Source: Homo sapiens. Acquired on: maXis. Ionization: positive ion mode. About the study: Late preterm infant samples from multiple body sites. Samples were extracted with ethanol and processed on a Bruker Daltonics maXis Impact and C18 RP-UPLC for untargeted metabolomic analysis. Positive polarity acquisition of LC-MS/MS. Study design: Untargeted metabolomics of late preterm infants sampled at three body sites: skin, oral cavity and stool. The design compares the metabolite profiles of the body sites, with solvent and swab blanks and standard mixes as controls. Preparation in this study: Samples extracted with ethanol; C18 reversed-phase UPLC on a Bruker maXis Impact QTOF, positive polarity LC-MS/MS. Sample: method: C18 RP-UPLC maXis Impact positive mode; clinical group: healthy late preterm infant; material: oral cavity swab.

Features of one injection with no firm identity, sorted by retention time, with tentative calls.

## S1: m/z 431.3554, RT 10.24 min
(107.087 5) (C8H11+) / (147.119 5) (C11H15+) / (149.098 8) (C10H13O+) / (151.077 8) (C9H11O2+) / (163.110 13) / (164.084 8) / (165.060 8) / (165.092 100) (C10H13O2+) / (166.095 18) / (167.072 20) (C9H11O3+) / (177.094 13) (C11H13O2+) / (191.108 14) (C12H15O2+) / (205.123 15) (C13H17O2+) / (219.139 8) (C14H19O2+) / (428.369 8) / (429.321 9) / (429.375 15)
Result: Ion formula probably C28H47O3+. This scan alone may not settle the call.
Ranked candidates for C28H46O3 [M+H]+: CC1=C(C)C2=C(CCC(C)(CCCC(C)CCCC(C)CCCC(C)C)O2)C(=O)C1=O 0.07; CC(=CCC1=C(O)C(C)=C(C)C(=O)C1=O)CCCC(C)CCCC(C)CCCC(C)C 0.04; Cc1c(O)cc2c(c1C)OC(C)(CCCC(C)CCCC(C)CCCC(C)C)CC2=O 0.03; something else 0.86

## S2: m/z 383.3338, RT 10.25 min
(79.057 4) / (81.071 14) (C6H9+) / (95.085 8) (C7H11+) / (105.069 3) (C8H9+) / (107.049 6) (C7H7O+) / (107.083 4) / (111.120 3) / (121.104 3) / (123.116 6) (C9H15+) / (135.118 7) (C10H15+) / (145.102 3) (C11H13+) / (147.119 3) (C11H15+) / (149.133 3) (C11H17+) / (157.103 7) (C12H13+) / (247.245 8) (C18H31+) / (365.327 3) / (381.143 3) / (383.333 100) (C27H43O+ (precursor))
Result: Likely formula C27H42O ([M+H]+, ion C27H43O+). Likely class: Steroids and steroid derivatives.
Ranked candidates for C27H42O [M+H]+: 3,5-cholestadien-7-one, CC(C)CCCC(C)C1CCC2C3C(=O)C=C4C=CCCC4(C)C3CCC12C 0.28; CC(C)CCCC(C)C1CCC2C3=CC=C4CC(=O)CCC4(C)C3CCC21C 0.16; something else 0.56

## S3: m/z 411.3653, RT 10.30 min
(81.072 11) (C6H9+) / (83.086 6) (C6H11+) / (95.087 5) (C7H11+) / (107.051 6) (C7H7O+) / (107.088 7) (C8H11+) / (109.101 9) (C8H13+) / (123.116 5) (C9H15+) / (133.101 4) (C10H13+) / (135.118 6) (C10H15+) / (145.103 6) (C11H13+) / (147.080 8) (C10H11O+) / (147.118 5) (C11H15+) / (149.133 4) (C11H17+) / (157.104 5) / (173.098 4) (C12H13O+) / (189.164 4) (C14H21+) / (409.351 36) / (411.365 100) (C29H47O+ (precursor))
Result: Ion formula probably C29H47O+.
Ranked candidates for C29H46O [M+H]+: Stigmasta-7,22E,25-trien-3beta-ol, C=C(C)C(C=CC(C)C1CCC2C3=CCC4CC(O)CCC4(C)C3CCC21C)CC 0.06; C=C(C)C(C=CC(C)C1CCC2C3CC=C4CCCC(O)C4(C)C3CCC12C)CC 0.05; 22-Dehydroclerosterol, C=C(C)C(C=CC(C)C1CCC2C3CC=C4CC(O)CCC4(C)C3CCC12C)CC 0.04; something else 0.85

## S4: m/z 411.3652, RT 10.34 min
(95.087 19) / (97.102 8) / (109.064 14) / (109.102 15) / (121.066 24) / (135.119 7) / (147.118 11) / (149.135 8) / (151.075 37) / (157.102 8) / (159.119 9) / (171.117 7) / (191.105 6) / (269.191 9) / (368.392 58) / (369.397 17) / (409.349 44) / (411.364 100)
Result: Ion formula probably C29H47O+. This scan alone may not settle the call.

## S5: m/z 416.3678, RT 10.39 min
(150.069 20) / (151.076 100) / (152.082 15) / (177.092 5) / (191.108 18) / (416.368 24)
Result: Formula candidates: C26H46N3O+ (score 0.10, explains 94%).

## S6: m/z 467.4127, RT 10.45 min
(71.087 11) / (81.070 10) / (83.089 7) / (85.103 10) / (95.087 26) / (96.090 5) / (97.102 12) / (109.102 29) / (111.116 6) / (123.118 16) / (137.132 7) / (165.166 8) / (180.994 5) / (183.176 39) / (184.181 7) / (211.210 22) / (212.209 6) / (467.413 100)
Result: Formula candidates: C29H55O4+ (score 0.68, explains 76%). If right, neutral C29H54O4, [M+H]+. Assuming C29H55O4+: main product ions: 183.176 C12H23O+, 165.166 C12H21+, 137.132 C10H17+, 123.118 C9H15+, 111.116 C8H15+, 109.102 C8H13+, 97.102 C7H13+, 95.087 C7H11+, 85.103 C6H13+, 81.070 C6H9+, 71.087 C5H11+.

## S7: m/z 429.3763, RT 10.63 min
(137.097 4) (C9H13O+) / (149.097 7) (C10H13O+) / (163.113 9) (C11H15O+) / (164.084 20) / (165.092 100) (C10H13O2+) / (166.096 10) / (177.093 12) (C11H13O2+) / (191.108 9) (C12H15O2+) / (205.124 13) (C13H17O2+) / (219.139 6) (C14H19O2+) / (429.377 9) (C29H49O2+ (precursor))
Result: Likely formula C29H48O2 ([M+H]+, ion C29H49O2+). Likely class: Prenol lipids.
Ranked candidates for C29H48O2 [M+H]+: C=C(C)CCCC(C)CCCC(C)CCCC1(C)CCc2c(C)c(O)c(C)c(C)c2O1 0.30; C=C(C)C(CCC(C)CCCC(C)C)CCC1(C)CCc2c(C)c(O)c(C)c(C)c2O1 0.03; something else 0.67

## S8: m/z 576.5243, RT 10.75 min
(227.202 100) (C14H27O2+) / (228.205 14)
Result: Likely formula C33H66O6 ([M+NH4]+, ion C33H70NO6+). Likely class: Fatty Acyls. This scan alone may not settle the call.
Ranked candidates for C33H66O6 [M+NH4]+: 2-[2-[2-(2-tridecoxyethoxy)ethoxy]ethoxy]ethyl dodecanoate, CCCCCCCCCCCCCOCCOCCOCCOCCOC(=O)CCCCCCCCCCC 0.46; something else 0.54
